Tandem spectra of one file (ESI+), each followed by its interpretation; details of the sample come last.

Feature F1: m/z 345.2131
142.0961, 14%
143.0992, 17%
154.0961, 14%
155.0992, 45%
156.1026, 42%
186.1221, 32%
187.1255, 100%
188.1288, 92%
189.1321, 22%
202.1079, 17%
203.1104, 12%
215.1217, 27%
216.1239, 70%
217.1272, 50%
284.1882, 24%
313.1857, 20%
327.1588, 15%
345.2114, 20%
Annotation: Precursor loses CH4O to 313.1857. Retention time: 417 s.

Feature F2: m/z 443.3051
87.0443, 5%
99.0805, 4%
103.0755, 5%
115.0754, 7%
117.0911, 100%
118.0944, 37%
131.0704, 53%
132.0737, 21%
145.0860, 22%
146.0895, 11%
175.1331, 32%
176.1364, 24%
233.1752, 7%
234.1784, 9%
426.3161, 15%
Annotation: Low-mass fragments fit 145.0860 C7H13O3+, 131.0704 C6H11O3+, 117.0911 C6H13O2+, 115.0754 C6H11O2+. Retention time: 420 s.

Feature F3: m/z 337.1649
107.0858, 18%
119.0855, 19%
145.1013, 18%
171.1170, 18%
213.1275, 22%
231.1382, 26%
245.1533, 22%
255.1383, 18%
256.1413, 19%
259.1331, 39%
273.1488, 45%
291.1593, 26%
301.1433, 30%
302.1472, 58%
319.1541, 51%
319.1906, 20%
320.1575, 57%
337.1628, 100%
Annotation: Likely formula C18H24O6 ([M+H]+, ion C18H25O6+). Retention time: 421 s.
Annotated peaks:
  337.1628 precursor
  319.1541 C18H23O5+ (H2O lost)
  301.1433 C18H21O4+ (2 H2O lost)
  291.1593 C17H23O4+ (CH2O2 lost)
  273.1488 C17H21O3+ (CH2O2 + H2O lost)
  259.1331 C16H19O3+ (C2H6O3 lost)
  255.1383 C17H19O2+ (CH6O4 lost)
  245.1533 C16H21O2+ (C2H4O4 lost)
  231.1382 C15H19O2+
  213.1275 C15H17O+
  171.1170 C13H15+
  145.1013 C11H13+
  119.0855 C9H11+
  107.0858 C8H11+

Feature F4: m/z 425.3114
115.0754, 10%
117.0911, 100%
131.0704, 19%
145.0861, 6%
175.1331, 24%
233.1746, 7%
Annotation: Tentatively PPG (7), CC(O)COC(C)COC(C)COC(C)COC(C)COC(C)COC(C)CO (C21H44O8, [M+H]+). Retention time: 424 s.
Candidates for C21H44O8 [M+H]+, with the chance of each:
  64% PPG (7), CC(O)COC(C)COC(C)COC(C)COC(C)COC(C)COC(C)CO
  36% not listed
Annotated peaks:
  233.1746 C12H25O4+
  175.1331 C9H19O3+
  145.0861 C7H13O3+
  131.0704 C6H11O3+
  117.0911 C6H13O2+
  115.0754 C6H11O2+

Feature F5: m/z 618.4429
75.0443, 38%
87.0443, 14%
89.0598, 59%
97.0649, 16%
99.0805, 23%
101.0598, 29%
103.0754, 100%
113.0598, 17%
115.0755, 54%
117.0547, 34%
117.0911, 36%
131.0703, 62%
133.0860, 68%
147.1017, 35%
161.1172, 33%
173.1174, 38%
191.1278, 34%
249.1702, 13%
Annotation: Likely formula C29H60O12 ([M+NH4]+, ion C29H64NO12+). Class: Organooxygen compounds. Retention time: 434 s.
Annotated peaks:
  249.1702 C12H25O5+
  191.1278 C9H19O4+
  173.1174 C9H17O3+
  161.1172 C8H17O3+
  147.1017 C7H15O3+
  133.0860 C6H13O3+
  131.0703 C6H11O3+
  117.0911 C6H13O2+
  117.0547 C5H9O3+
  115.0755 C6H11O2+
  113.0598 C6H9O2+
  103.0754 C5H11O2+
  101.0598 C5H9O2+
  99.0805 C6H11O+
  97.0649 C6H9O+
  89.0598 C4H9O2+
  87.0443 C4H7O2+
  75.0443 C3H7O2+

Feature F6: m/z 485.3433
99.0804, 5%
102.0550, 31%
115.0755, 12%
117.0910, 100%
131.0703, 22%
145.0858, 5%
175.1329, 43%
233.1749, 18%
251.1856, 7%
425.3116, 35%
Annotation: Tentative composition C22H49N2O9+. Retention time: 436 s.
Annotated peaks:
  425.3116 C21H45O8+ (CH4N2O lost)
  251.1856 C12H27O5+
  233.1749 C12H25O4+
  175.1329 C9H19O3+
  145.0858 C7H13O3+
  131.0703 C6H11O3+
  117.0910 C6H13O2+
  115.0755 C6H11O2+
  102.0550 C4H8NO2+
  99.0804 C6H11O+

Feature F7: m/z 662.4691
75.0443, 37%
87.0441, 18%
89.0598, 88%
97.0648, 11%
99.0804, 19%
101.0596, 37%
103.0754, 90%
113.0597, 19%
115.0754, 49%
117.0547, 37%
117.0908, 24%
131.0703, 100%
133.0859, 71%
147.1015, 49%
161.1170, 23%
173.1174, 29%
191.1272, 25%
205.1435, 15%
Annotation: Likely formula C31H64O13 ([M+NH4]+, ion C31H68NO13+). Retention time: 438 s.
Annotated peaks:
  205.1435 C10H21O4+
  191.1272 C9H19O4+
  173.1174 C9H17O3+
  161.1170 C8H17O3+
  147.1015 C7H15O3+
  133.0859 C6H13O3+
  131.0703 C6H11O3+
  117.0908 C6H13O2+
  117.0547 C5H9O3+
  115.0754 C6H11O2+
  113.0597 C6H9O2+
  103.0754 C5H11O2+
  101.0596 C5H9O2+
  99.0804 C6H11O+
  97.0648 C6H9O+
  89.0598 C4H9O2+
  87.0441 C4H7O2+
  75.0443 C3H7O2+

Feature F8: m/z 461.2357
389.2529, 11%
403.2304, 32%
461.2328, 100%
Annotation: Formula candidates: C20H38NaO10+ (score 0.39, explains 96%). Retention time: 441 s.

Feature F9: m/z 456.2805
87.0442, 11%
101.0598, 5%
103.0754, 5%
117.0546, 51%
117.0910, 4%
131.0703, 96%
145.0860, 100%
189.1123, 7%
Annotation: Likely formula C20H38O10 ([M+NH4]+, ion C20H42NO10+). Retention time: 441 s.
Annotated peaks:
  189.1123 C9H17O4+
  145.0860 C7H13O3+
  131.0703 C6H11O3+
  117.0910 C6H13O2+
  117.0546 C5H9O3+
  103.0754 C5H11O2+
  101.0598 C5H9O2+
  87.0442 C4H7O2+

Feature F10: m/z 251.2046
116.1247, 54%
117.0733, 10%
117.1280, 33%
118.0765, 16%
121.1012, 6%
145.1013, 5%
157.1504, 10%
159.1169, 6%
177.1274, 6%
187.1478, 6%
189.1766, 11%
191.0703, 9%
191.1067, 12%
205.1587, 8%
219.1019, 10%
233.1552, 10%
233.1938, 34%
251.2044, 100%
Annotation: Precursor loses H2O to 233.1938. Retention time: 442 s.

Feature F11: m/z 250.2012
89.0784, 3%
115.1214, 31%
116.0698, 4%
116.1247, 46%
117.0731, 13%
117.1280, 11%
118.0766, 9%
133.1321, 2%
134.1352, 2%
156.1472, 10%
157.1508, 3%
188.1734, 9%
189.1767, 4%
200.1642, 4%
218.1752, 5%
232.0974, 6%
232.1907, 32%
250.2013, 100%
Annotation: Tentative composition C12H28NO4+. This ion alone may not settle the call. Retention time: 442 s.

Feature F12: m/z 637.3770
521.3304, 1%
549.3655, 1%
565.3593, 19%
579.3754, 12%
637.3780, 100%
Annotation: Likely formula C29H58O13 ([M+Na]+, ion C29H58NaO13+). This ion alone may not settle the call. Retention time: 444 s.
Annotated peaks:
  637.3780 precursor
  579.3754 C29H55O11+ (H3NaO2 lost)
  565.3593 C28H53O11+ (CH5NaO2 lost)
  521.3304 C24H50NaO10+

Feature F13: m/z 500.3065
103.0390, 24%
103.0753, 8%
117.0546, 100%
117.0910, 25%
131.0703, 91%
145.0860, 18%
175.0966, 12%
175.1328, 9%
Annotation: Tentative composition C22H46NO11+. Retention time: 447 s.
Annotated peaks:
  175.1328 C9H19O3+
  175.0966 C8H15O4+
  145.0860 C7H13O3+
  131.0703 C6H11O3+
  117.0910 C6H13O2+
  117.0546 C5H9O3+
  103.0753 C5H11O2+
  103.0390 C4H7O3+

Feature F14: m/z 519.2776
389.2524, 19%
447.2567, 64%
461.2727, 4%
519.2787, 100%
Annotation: Tentative composition C23H44NaO11+. Retention time: 453 s.
Annotated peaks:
  519.2787 precursor
  461.2727 C21H42NaO9+ (C2H2O2 lost)
  447.2567 C20H40NaO9+ (C3H4O2 lost)
  389.2524 C20H37O7+

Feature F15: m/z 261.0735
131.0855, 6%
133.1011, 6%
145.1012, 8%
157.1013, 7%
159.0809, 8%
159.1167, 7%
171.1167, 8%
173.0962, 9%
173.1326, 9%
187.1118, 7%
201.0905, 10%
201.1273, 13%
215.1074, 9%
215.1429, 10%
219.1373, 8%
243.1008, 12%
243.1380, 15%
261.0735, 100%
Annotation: Likely formula C12H14O5 ([M+Na]+, ion C12H14NaO5+). Retention time: 459 s.

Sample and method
Source given for the study: environmental samples
Instrument: Q Exactive
Preparation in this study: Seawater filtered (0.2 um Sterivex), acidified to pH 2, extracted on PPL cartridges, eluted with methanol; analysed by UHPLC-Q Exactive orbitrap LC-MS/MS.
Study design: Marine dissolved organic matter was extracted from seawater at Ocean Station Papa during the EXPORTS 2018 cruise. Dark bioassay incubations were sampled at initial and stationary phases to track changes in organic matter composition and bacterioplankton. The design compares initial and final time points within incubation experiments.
Setting: dark incubation experiment
Extract: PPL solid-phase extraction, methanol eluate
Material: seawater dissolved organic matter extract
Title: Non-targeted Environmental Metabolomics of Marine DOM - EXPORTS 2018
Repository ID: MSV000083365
